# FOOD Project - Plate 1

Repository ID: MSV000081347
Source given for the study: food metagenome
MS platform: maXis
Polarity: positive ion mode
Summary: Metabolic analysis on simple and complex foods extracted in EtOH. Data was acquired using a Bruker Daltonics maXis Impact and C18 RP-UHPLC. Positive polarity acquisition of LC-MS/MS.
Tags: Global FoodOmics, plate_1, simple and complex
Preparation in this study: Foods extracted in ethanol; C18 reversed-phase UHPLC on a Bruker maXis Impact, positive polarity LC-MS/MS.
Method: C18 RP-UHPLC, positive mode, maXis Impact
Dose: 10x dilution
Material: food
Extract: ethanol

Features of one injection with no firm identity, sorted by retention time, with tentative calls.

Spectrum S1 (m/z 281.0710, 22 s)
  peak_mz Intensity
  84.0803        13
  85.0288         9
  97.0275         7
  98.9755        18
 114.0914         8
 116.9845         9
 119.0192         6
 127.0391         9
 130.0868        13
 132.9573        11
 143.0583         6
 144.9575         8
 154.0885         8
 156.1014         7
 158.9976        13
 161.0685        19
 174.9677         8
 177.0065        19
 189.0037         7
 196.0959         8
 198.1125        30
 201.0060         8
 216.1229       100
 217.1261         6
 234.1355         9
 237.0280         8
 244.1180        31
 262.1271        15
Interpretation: Low-mass fragments fit 127.0391 C6H7O3+, 85.0288 C4H5O2+, 84.0803 C5H10N+. Formula: undetermined. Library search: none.

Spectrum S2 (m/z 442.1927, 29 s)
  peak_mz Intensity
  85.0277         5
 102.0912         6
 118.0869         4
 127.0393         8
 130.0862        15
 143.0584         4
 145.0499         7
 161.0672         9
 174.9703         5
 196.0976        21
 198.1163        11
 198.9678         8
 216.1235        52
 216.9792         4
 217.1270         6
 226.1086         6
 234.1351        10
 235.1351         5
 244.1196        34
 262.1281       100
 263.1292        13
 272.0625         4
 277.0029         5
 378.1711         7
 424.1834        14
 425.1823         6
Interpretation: Mass differences fit C6H12O6 to 262.1281. Low-mass fragments fit 130.0862 C6H12NO2+, 127.0393 C6H7O3+, 102.0912 C5H12NO+, 85.0277 C4H5O2+. Formula: undetermined. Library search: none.

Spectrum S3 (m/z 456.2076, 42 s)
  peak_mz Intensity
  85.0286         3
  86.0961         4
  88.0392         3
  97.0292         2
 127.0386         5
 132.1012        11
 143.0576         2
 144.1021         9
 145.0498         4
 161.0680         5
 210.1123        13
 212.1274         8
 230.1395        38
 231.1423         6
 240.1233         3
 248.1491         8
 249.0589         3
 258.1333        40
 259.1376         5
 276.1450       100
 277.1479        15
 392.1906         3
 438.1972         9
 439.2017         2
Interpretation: Ion C18H34NO12+, likely [M+H]+ of C18H33NO12; structure open.

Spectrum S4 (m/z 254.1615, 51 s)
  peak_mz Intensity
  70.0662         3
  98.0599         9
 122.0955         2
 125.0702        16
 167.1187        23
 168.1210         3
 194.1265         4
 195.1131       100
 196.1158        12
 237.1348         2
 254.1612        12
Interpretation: [M+H]+ of C11H19N5O2; a weak lead is Verpacamide A, NC(N)=NCCCC1NC(=O)C2CCCN2C1=O or something close to it. Confidence 0.68.
Possible structures for C11H19N5O2 [M+H]+ (probability): Verpacamide A, NC(N)=NCCCC1NC(=O)C2CCCN2C1=O 0.68; none of these 0.32
Assigned peaks: 98.0599 = C5H8NO+; 125.0702 = C6H9N2O+; 195.1131 = C10H15N2O2+; 254.1612 = C11H20N5O2+ precursor

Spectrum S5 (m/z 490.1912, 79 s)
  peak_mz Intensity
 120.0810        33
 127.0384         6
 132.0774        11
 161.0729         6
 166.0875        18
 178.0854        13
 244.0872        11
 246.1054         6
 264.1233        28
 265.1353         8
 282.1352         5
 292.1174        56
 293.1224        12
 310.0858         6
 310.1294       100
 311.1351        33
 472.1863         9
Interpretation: Ion C21H32NO12+, likely [M+H]+ of C21H31NO12; structure open.

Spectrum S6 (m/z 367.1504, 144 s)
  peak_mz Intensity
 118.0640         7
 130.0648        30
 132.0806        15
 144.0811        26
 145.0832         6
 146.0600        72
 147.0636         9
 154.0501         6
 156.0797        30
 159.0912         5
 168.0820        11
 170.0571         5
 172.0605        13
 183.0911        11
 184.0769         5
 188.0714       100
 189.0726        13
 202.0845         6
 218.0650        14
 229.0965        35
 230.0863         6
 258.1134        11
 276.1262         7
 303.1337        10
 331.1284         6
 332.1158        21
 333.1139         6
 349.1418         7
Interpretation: Tentative composition C17H23N2O7+. The call may need more than this one scan. Confidence 0.63.
Assigned peaks: 118.0640 = C8H8N+; 130.0648 = C9H8N+; 132.0806 = C9H10N+; 144.0811 = C10H10N+; 146.0600 = C9H8NO+; 154.0501 = C7H8NO3+; 156.0797 = C11H10N+; 159.0912 = C10H11N2+; 172.0605 = C7H10NO4+; 183.0911 = C12H11N2+; 218.0650 = C8H12NO6+; 229.0965 = C13H13N2O2+; 303.1337 = C16H19N2O4+; 331.1284 = C17H19N2O5+

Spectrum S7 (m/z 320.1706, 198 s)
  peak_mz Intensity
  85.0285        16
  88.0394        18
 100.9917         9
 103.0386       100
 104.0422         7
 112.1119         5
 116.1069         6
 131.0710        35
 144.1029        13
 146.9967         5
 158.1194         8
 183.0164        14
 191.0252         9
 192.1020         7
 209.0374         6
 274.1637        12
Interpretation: Mass differences fit CH2O2 to 274.1637. Low-mass fragments fit 116.1069 C6H14NO+, 112.1119 C7H14N+, 103.0386 C4H7O3+, 88.0394 C3H6NO2+, 85.0285 C4H5O2+. Formula: undetermined. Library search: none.

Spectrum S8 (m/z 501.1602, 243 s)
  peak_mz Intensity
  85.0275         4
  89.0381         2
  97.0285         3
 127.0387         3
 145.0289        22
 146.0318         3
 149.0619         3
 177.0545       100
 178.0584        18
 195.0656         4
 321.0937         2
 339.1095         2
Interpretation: Ion C22H29O13+, likely [M+H-H2O]+ of C22H30O14; structure open. Likely class: Cinnamic acids and derivatives. Confidence 0.88.
Possible structures for C22H30O14 [M+H-H2O]+ (probability): Sibiricose A5, COc1cc(C=CC(=O)OC2C(O)C(CO)OC2(CO)OC2OC(CO)C(O)C(O)C2O)ccc1O 0.08; Arillatose B, COc1cc(C=CC(=O)OCC2OC(OC3(CO)OC(CO)C(O)C3O)C(O)C(O)C2O)ccc1O 0.06; none of these 0.86
Assigned peaks: 85.0275 = C4H5O2+; 145.0289 = C9H5O2+; 177.0545 = C10H9O3+

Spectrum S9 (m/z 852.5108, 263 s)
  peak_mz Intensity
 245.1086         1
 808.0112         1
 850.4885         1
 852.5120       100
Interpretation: Tentative composition C44H71N5NaO10+.

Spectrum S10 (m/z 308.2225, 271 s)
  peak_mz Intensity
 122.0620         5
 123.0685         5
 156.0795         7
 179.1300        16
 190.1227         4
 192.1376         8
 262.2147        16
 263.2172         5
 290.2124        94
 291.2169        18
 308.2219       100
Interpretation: Ion C18H30NO3+, likely [M+H]+ of C18H29NO3; structure open.

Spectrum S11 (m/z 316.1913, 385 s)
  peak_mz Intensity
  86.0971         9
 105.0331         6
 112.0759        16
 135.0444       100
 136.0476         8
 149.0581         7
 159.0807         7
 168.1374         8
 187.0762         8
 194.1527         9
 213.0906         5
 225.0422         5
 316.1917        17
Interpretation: Likely piperettine, O=C(CCCCC=Cc1ccc2c(c1)OCO2)N1CCCCC1 (C19H25NO3, [M+H]+). Confidence 0.79.
Possible structures for C19H25NO3 [M+H]+ (probability): piperettine, O=C(CCCCC=Cc1ccc2c(c1)OCO2)N1CCCCC1 0.79; none of these 0.21
Assigned peaks: 86.0971 = C5H12N+ (piece *N1CCCCC1); 105.0331 = C7H5O+; 112.0759 = C6H10NO+ (piece *C(=O)N1CCCCC1); 135.0444 = C8H7O2+; 159.0807 = C11H11O+; 168.1374 = C10H18NO+ (piece *CCCCC(=O)N1CCCCC1); 194.1527 = C12H20NO+ (piece *C=CCCCCC(=O)N1CCCCC1); 213.0906 = C14H13O2+; 316.1917 = C19H26NO3+ precursor

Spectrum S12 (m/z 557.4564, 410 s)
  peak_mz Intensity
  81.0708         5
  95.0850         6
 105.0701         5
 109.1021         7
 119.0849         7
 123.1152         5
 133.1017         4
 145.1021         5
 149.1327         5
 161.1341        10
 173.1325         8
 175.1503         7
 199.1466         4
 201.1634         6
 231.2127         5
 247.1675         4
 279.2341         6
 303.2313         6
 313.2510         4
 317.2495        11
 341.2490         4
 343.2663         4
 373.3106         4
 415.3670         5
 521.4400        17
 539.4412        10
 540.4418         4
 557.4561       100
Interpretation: Tentative composition C36H61O4+.

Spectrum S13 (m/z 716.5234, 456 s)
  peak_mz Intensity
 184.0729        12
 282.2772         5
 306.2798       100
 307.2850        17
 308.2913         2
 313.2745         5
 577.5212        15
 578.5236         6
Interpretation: Ion C39H75NO8P+, likely [M+H]+ of C39H74NO8P; structure open. Likely class: Glycerophospholipids. Confidence 0.97.
Possible structures for C39H74NO8P [M+H]+ (probability): LNAPE 16:0/N-18:2, CCCCCC=CCC=CCCCCCCCC(=O)NCCOP(=O)(O)OCC(O)COC(=O)CCCCCCCCCCCCCCC 0.30; CCCCCC=CCC=CCCCCCCCC(=O)NCCOP(=O)(O)OCC(COCCCCCCCCCCCCCC)OC(C)=O 0.08; CCCCCC=CCC=CCCCCCCCC(=O)NCCOP(=O)(O)OCC(COCCCCCCCCCCC(C)C)OC(=O)CC 0.04; none of these 0.58
Assigned peaks: 184.0729 = C5H15NO4P+; 306.2798 = C20H36NO+; 313.2745 = C19H37O3+

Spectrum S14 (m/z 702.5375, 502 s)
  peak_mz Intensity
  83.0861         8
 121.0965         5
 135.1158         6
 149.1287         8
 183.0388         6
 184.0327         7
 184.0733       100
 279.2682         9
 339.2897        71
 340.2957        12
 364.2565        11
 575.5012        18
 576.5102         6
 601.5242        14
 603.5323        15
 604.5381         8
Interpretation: Low-mass fragments fit 149.1287 C6H17N2O2+, 121.0965 C4H13N2O2+. Formula: undetermined. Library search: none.

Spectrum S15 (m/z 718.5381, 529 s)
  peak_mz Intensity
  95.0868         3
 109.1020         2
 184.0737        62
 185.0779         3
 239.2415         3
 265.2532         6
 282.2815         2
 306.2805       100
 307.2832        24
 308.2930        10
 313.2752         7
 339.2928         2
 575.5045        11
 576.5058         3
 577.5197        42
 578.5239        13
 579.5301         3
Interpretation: The ion is C39H77NO8P+.

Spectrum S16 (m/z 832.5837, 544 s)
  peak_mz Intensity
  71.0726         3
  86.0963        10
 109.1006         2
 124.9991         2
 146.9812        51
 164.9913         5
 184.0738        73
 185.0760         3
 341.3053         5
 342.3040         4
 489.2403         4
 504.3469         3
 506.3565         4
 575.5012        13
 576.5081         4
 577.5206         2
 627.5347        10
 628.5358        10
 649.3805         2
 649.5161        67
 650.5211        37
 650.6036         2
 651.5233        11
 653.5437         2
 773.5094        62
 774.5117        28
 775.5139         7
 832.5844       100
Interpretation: Tentative composition C46H84NNaO8P+. Confidence 0.61.
Assigned peaks: 86.0963 = C5H12N+; 146.9812 = C2H5NaO4P+; 164.9913 = C2H7NaO5P+; 341.3053 = C21H41O3+; 506.3565 = C24H54NNaO6P+; 627.5347 = C41H71O4+; 773.5094 = C43H75NaO8P+; 832.5844 = C46H84NNaO8P+ precursor

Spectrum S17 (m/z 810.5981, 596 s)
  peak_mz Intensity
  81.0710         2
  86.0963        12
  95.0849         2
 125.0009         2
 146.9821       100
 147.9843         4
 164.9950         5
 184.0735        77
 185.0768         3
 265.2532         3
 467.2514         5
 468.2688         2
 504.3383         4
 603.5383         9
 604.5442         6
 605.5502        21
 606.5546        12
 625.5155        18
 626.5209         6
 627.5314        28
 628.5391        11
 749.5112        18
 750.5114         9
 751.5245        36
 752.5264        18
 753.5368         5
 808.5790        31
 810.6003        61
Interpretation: The ion is C44H86NNaO8P+. This scan alone may not settle the call. Confidence 0.92.
Assigned peaks: 86.0963 = C5H12N+; 146.9821 = C2H5NaO4P+; 467.2514 = C23H41NaO6P+; 605.5502 = C39H73O4+; 628.5391 = C35H76NNaO4P+; 751.5245 = C41H77NaO8P+; 753.5368 = C41H79NaO8P+; 810.6003 = C44H86NNaO8P+ precursor

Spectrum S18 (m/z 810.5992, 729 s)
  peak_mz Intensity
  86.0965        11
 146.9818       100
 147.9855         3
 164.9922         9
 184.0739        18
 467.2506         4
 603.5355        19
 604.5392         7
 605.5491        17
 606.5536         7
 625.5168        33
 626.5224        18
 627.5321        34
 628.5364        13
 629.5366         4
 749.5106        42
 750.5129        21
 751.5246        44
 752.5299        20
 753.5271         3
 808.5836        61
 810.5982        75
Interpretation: The ion is C46H85NO8P+. This scan alone may not settle the call.
